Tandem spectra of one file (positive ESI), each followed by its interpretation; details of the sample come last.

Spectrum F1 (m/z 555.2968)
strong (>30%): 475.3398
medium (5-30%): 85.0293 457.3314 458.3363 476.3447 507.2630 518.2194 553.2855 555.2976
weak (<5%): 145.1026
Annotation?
Likely formula C27H48O8S ([M+Na]+, ion C27H48NaO8S+). Eluted at 6.4 min.

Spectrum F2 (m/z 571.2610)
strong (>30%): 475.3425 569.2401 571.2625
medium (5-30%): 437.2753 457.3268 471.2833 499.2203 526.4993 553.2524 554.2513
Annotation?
Neutral losses: H2O to 553.2524. Formula: undetermined. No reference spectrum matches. Eluted at 6.4 min.

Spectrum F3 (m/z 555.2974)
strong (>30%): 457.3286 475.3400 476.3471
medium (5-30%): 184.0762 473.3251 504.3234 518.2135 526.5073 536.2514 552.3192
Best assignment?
Likely formula C27H48O8S ([M+Na]+, ion C27H48NaO8S+). Eluted at 6.3 min.

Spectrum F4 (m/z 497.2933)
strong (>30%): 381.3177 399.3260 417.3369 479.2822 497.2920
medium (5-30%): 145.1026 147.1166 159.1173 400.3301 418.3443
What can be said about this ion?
The ion is C27H45O6S+. This ion alone may not settle the call. Eluted at 6.4 min.

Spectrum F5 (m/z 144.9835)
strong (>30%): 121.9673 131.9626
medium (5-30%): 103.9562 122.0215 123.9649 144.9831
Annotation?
Likely chromium adduct ion: CrC2H7NO3+. This scan alone may not settle the call. (p = 0.82). Eluted at 6.1 min.

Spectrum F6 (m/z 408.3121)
strong (>30%): 337.2562 [C24H33O+] 354.2811 [C24H36NO+] 372.2893
medium (5-30%): 100.0781 145.1015 [C11H13+] 209.1368 227.1443 319.2455 [C24H31+] 355.2838 373.2953
Annotation?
Likely formula C24H41NO4 ([M+H]+, ion C24H42NO4+). This scan alone may not settle the call. (p = 0.73). Eluted at 6.2 min.
Candidates for C24H41NO4 [M+H]+, with the chance of each: CC(CCC(N)=O)C1CCC2C3C(O)CC4CC(O)CCC4(C)C3CC(O)C12C 32%; CC(CCC(=O)O)C1CCC2C3C(O)CC4CC(N)CCC4(C)C3CC(O)C12C 4%; something else 64%

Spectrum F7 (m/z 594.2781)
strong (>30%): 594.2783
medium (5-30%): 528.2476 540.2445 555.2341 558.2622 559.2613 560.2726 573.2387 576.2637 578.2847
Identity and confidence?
Neutral losses: 2 H2O to 558.2622. Formula: undetermined. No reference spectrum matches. Eluted at 6.1 min.

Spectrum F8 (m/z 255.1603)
strong (>30%): 195.1391 [C12H19O2+] 255.1575
medium (5-30%): 107.0869 [C8H11+] 109.1025 [C8H13+] 139.0807 149.1342 [C11H17+] 167.1464 179.1085 [C11H15O2+] 195.1018 196.1446
Which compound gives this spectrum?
The ion is C14H23O4+. This scan alone may not settle the call. (p = 0.91). Eluted at 6.4 min.

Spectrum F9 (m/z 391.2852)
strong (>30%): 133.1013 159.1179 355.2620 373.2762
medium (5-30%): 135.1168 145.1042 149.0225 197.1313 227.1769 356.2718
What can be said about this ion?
The ion is C24H39O4+. Eluted at 6.4 min.

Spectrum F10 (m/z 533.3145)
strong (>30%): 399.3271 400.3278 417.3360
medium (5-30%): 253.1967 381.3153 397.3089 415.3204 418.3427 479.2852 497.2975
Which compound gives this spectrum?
The ion is C27H49O8S+. Eluted at 6.4 min.

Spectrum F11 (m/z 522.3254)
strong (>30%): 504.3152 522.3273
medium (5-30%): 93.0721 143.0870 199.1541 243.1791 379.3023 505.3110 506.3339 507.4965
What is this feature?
Best ion formula, uncertain: C29H48NO5S+. This scan alone may not settle the call. Eluted at 6.1 min.

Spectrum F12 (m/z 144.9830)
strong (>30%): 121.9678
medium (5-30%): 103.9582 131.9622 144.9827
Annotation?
Likely iron adduct ion: FeC3H7NO2+. This scan alone may not settle the call. (p = 0.89). Eluted at 6.2 min.

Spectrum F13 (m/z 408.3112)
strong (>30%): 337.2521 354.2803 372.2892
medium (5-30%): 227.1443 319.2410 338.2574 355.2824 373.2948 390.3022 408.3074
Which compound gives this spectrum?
The ion is C24H42NO4+. This scan alone may not settle the call. Eluted at 6.2 min.

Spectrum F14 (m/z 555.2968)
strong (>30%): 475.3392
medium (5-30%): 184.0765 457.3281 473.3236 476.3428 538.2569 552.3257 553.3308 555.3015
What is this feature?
Likely formula C27H48O8S ([M+Na]+, ion C27H48NaO8S+). Eluted at 6.4 min.

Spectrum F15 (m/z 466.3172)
strong (>30%): 337.2542 [C24H33O+] 412.2855 [C23H40O6+•] 413.2878 430.2964 [C26H40NO4+]
medium (5-30%): 199.1492 [C15H19+] 214.1695 227.1459 [C16H19O+] 319.2423 431.2963 448.3087 [C26H42NO5+]
Which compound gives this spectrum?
Tentatively glycocholic acid, CC(CCC(=O)NCC(=O)O)C1CCC2C3C(O)CC4CC(O)CCC4(C)C3CC(O)C12C (C26H43NO6, [M+H]+). This scan alone may not settle the call. (p = 0.66). Eluted at 6.2 min.
Candidates for C26H43NO6 [M+H]+, with the chance of each: glycocholic acid, CC(CCC(=O)NCC(=O)O)C1CCC2C3C(O)CC4CC(O)CCC4(C)C3CC(O)C12C 66%; CC(CCC(=O)NCC(=O)O)C1CCC2C3(O)CCC4CC(O)CCC4(C)C3CC(O)C12C 3%; something else 31%

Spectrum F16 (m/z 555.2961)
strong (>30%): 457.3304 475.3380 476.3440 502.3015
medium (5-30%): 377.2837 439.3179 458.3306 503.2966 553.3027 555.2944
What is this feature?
The ion is C27H48NaO8S+. This scan alone may not settle the call. Eluted at 6.4 min.

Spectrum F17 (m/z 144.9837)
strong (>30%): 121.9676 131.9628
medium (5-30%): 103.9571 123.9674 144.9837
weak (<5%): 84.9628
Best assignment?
Likely chromium adduct ion: CrC2H7NO3+. This scan alone may not settle the call. (p = 0.74). Eluted at 6.0 min.

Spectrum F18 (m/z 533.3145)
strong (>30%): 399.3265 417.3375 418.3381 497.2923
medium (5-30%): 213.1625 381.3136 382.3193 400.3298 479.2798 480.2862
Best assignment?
Best ion formula, uncertain: C27H49O8S+. This ion alone may not settle the call. Eluted at 6.4 min.

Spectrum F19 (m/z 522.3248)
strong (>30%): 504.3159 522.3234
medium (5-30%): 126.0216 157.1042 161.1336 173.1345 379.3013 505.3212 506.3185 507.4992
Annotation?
Neutral losses: H2O to 504.3159. Small ions: 173.1345 C13H17+, 161.1336 C12H17+. Formula: undetermined. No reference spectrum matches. Eluted at 6.1 min.

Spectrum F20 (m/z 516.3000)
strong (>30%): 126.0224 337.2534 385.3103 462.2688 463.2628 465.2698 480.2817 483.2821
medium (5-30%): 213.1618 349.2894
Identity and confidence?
The ion is C26H46NO7S+. Eluted at 6.2 min.

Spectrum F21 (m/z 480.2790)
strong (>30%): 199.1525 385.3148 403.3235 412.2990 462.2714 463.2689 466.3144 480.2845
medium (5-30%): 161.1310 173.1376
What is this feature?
Best ion formula, uncertain: C26H42NO5S+. Eluted at 6.2 min.

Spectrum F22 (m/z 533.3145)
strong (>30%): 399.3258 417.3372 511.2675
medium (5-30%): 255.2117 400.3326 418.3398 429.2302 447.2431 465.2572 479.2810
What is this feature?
The ion is C27H49O8S+. Eluted at 6.4 min.

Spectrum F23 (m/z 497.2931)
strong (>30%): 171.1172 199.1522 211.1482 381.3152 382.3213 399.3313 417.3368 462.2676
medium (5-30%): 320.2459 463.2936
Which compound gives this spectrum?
The ion is C27H45O6S+. This scan alone may not settle the call. Eluted at 6.0 min.

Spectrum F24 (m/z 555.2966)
strong (>30%): 475.3407 [C27H48NaO5+] 476.3384 553.2958
medium (5-30%): 184.0742 439.3159 457.3274 458.3345 502.3009 520.3124 555.2979 [C27H48NaO8S+ (precursor)]
What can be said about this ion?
[M+Na]+ of C27H48O8S; a weak lead is CC(CCCC(C)(O)COS(=O)(=O)O)C1CCC2C3C(O)CC4CC(O)CCC4(C)C3CC(O)C12C or something close to it. (p = 0.56). Eluted at 6.4 min.

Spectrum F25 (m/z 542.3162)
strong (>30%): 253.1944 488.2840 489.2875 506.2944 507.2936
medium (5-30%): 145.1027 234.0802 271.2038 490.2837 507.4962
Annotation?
The ion is C28H48NO7S+. This scan alone may not settle the call. Eluted at 6.1 min.

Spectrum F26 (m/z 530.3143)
strong (>30%): 476.2870 [C27H42NO4S+] 494.3013
medium (5-30%): 126.0225 [C2H8NO3S+] 145.1028 [C11H13+] 225.1667 [C17H21+] 227.1792 242.1660 477.2931 495.2988 512.3054 [C27H46NO6S+]
What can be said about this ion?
Best ion formula, uncertain: C27H48NO7S+. (p = 0.88). Eluted at 6.1 min.
Candidates for C27H47NO7S [M+H]+, with the chance of each: CC(CCC(=O)N(C)CCS(=O)(=O)O)C1CCC2C3C(O)CC4CC(O)CCC4(C)C3CC(O)C12C 14%; CC(CS(=O)(=O)O)NC(=O)CCC(C)C1CCC2C3C(O)C(O)C4CC(O)CCC4(C)C3CCC12C 13%; CC(CCC(=O)N(C)CCS(=O)(=O)O)C1CCC2C3C(O)C(O)C4CC(O)CCC4(C)C3CCC12C 5%; something else 68%

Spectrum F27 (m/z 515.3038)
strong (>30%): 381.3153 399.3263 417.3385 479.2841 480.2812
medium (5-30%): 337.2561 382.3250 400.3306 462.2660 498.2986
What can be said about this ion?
Likely formula C27H46O7S ([M+H]+, ion C27H47O7S+). Eluted at 6.4 min.

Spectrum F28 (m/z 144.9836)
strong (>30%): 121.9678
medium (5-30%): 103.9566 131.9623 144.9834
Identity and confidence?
Likely chromium adduct ion: CrC2H7NO3+. This scan alone may not settle the call. (p = 0.79). Eluted at 6.1 min.

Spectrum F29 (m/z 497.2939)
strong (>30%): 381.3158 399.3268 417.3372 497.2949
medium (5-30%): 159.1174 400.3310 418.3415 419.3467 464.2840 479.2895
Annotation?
Best ion formula, uncertain: C27H45O6S+. This ion alone may not settle the call. Eluted at 6.4 min.

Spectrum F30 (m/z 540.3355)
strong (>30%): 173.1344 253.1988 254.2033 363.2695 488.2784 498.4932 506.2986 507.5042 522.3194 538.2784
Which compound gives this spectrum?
Best ion formula, uncertain: C29H50NO6S+. Eluted at 6.1 min.

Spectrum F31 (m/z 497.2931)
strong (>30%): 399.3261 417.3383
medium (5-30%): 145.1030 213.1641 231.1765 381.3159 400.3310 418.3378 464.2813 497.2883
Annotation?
Best ion formula, uncertain: C27H45O6S+. This scan alone may not settle the call. Eluted at 6.4 min.

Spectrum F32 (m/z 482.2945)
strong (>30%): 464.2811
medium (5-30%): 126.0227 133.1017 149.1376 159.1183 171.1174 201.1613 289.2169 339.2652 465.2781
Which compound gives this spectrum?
Small ions: 171.1174 C13H15+, 159.1183 C12H15+, 133.1017 C10H13+. Formula: undetermined. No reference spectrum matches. Eluted at 6.4 min.

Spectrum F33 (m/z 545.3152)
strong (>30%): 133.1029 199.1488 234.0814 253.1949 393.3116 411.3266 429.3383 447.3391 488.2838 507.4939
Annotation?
The ion is C28H49O8S+. This scan alone may not settle the call. Eluted at 6.1 min.

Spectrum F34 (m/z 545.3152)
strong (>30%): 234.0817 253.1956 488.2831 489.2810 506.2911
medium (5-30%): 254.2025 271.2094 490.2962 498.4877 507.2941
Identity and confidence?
The ion is C28H49O8S+. This scan alone may not settle the call. Eluted at 6.1 min.

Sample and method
Source: Mus musculus
Instrument: maXis 4G
Preparation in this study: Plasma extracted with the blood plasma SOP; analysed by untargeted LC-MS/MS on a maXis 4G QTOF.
Sample metadata: group: germ-free mouse
Project: Nobel twin study blood plasma
MassIVE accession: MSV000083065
